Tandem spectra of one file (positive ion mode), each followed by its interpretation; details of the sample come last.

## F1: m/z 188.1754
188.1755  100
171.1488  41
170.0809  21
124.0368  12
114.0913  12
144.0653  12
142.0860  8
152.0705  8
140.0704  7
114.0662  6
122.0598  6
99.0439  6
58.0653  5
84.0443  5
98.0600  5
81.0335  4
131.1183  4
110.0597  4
Tentatively N8-Acetylspermidine, CC(=O)NCCCCNCCCN (C9H21N3O, [M+H]+). RT = 1.6 min

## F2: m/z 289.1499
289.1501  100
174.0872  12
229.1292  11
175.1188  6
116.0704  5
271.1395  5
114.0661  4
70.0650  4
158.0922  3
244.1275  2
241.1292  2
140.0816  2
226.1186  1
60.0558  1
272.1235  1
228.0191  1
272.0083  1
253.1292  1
Ion C11H21N4O5+, likely [M+H]+ of C11H20N4O5; structure open. Class: Carboxylic acids and derivatives. This scan alone may not settle the call. RT = 1.7 min.
Structure candidates for C11H20N4O5 [M+H]+, most likely first: NC(CCCN=C1NC(=O)C(CC(O)CO)N1)C(=O)O: 39%; CC1(C(O)CO)NC(=NCCCC(N)C(=O)O)NC1=O: 5%; something else: 56%
Assigned peaks: 70.0650: C4H8N+; 114.0661: C4H8N3O+; 116.0704: C5H10NO2+; 140.0816: C6H10N3O+; 158.0922: C6H12N3O2+; 174.0872: C6H12N3O3+; 175.1188: C6H15N4O2+; 226.1186: C10H16N3O3+ loss of CH5NO2; 229.1292: C9H17N4O3+ loss of C2H4O2; 241.1292: C10H17N4O3+ loss of CH4O2; 253.1292: C11H17N4O3+ loss of 2 H2O; 271.1395: C11H19N4O4+ loss of H2O; 272.1235: C11H18N3O5+ loss of NH3; 289.1501: C11H21N4O5+ precursor

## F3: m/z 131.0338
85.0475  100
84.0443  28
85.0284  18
Ion C5H7O4+, likely [M+H]+ of C5H6O4; structure open. Much of the strong signal is not assigned to this ion. RT = 1.6 min

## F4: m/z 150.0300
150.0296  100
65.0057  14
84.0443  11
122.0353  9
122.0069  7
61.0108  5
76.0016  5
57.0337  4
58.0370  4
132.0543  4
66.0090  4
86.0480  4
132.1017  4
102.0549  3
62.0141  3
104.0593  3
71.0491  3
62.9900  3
Ion formula probably C5H9O3S+. What was isolated is the M+1 isotope of that ion. RT = 1.7 min

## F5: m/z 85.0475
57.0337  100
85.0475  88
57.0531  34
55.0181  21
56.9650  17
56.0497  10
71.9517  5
Neutral losses: CO to 57.0531. Formula: undetermined. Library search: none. RT = 1.6 min

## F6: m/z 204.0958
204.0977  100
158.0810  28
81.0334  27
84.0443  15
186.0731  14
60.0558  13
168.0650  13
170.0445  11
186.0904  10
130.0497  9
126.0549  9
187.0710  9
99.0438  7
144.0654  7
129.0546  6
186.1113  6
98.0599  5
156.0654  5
Low-mass fragments fit 158.0810 C7H12NO3+, 156.0654 C7H10NO3+, 144.0654 C6H10NO3+, 130.0497 C5H8NO3+, 126.0549 C6H8NO2+, 99.0438 C5H7O2+, 98.0599 C5H8NO+, 84.0443 C4H6NO+. Formula: undetermined. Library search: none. RT = 1.6 min

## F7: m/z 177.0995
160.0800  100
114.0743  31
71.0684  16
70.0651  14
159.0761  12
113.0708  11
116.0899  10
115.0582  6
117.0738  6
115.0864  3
Composition C8H14N2NaO+; not identified further. Another ion of the same compound would help confirm this. Much of the strong signal is not assigned to this ion. RT = 1.6 min

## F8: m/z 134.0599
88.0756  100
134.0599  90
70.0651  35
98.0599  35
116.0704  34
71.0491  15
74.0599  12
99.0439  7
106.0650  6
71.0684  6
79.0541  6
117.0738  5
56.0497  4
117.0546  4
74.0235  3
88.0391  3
Ion formula probably C8H8NO+. RT = 1.7 min

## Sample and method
Organism or sample type: Homo sapiens
Preparation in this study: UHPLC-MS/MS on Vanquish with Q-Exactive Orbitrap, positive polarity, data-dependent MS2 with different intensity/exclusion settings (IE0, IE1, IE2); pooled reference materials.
Material: stool
Extract: wet
Treatment: vegan diet
Method: LC-MS/MS positive, data-dependent MS2 setting IE2
Data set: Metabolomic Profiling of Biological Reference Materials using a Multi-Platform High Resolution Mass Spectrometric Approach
